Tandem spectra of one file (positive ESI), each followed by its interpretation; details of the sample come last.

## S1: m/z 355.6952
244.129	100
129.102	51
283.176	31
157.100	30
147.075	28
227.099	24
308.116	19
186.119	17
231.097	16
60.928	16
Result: Low-mass fragments fit 147.075 C5H11N2O3+. No confident formula. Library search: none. Observed at 1.0 min.

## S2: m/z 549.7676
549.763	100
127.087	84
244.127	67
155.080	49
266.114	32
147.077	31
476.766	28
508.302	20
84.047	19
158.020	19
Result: No confident formula. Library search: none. Observed at 2.6 min.

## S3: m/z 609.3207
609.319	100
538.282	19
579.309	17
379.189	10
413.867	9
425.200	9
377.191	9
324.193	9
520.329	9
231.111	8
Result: Best ion formula, uncertain: C26H46N6NaO9+. Another ion of the same compound would help confirm this. Confidence 0.65. Observed at 3.4 min.
Assigned peaks: 538.282 = C23H41N5NaO8+ loss of C3H5NO; 579.309 = C25H44N6NaO8+ loss of CH2O; 609.319 = C26H46N6NaO9+ (precursor)

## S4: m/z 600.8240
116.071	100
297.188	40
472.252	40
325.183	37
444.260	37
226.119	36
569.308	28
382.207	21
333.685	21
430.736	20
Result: Low-mass fragments fit 116.071 C5H10NO2+. No confident formula. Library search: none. Observed at 3.9 min.

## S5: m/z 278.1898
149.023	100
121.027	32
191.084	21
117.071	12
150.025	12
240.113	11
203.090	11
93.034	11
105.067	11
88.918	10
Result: Best ion formula, uncertain: C20H24N+. Much of the strong signal is not assigned to this ion. Observed at 7.5 min.

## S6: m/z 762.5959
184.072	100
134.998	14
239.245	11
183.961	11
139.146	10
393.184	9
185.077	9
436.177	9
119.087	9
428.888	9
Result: Best ion formula, uncertain: C42H85NO8P+. Confidence 0.63. Observed at 8.5 min.

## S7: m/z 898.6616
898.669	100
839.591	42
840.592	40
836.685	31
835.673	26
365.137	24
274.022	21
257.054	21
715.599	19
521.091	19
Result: Best ion formula, uncertain: C52H94NNaO7P+. Another ion of the same compound would help confirm this. Observed at 8.9 min.

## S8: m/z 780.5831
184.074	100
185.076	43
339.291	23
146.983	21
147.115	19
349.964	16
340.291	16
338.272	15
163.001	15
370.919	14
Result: Best ion formula, uncertain: C43H84NNaO7P+. Another ion of the same compound would help confirm this. Confidence 0.66. Observed at 9.3 min.
Assigned peaks: 146.983 = C2H5NaO4P+

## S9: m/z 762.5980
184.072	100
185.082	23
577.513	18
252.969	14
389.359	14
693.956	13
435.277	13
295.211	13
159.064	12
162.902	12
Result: Likely the lipid PC 34:0 (C42H84NO8P, [M+H]+). Observed at 10.0 min.

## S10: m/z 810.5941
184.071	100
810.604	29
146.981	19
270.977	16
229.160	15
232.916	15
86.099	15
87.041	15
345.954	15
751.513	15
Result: Best ion formula, uncertain: C46H85NO8P+. A better scan would help confirm this. Observed at 10.6 min.

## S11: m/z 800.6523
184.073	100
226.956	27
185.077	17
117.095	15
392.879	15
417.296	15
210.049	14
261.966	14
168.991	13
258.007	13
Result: A weak lead: PC O-38:2, C46H90NO7P, [M+H]+. Observed at 10.9 min.

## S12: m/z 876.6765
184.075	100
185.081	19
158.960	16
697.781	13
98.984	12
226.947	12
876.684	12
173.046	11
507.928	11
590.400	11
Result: Best ion formula, uncertain: C50H96NNaO7P+. Another ion of the same compound would help confirm this. Confidence 0.66. Observed at 13.3 min.
Assigned peaks: 173.046 = C10H7NO2+•; 876.684 = C50H96NNaO7P+ (precursor)

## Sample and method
Organism: Homo sapiens
Acquired on: maXis
Study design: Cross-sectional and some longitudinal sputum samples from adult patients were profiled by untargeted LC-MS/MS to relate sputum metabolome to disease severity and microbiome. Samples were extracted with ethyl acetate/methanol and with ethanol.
This injection: material: mouth rinse; method: C18 reversed-phase, positive ESI, maXis qTOF
Project: Cross Sectional CF Sputum Samples
Tags: cystic fibrosis, sputum
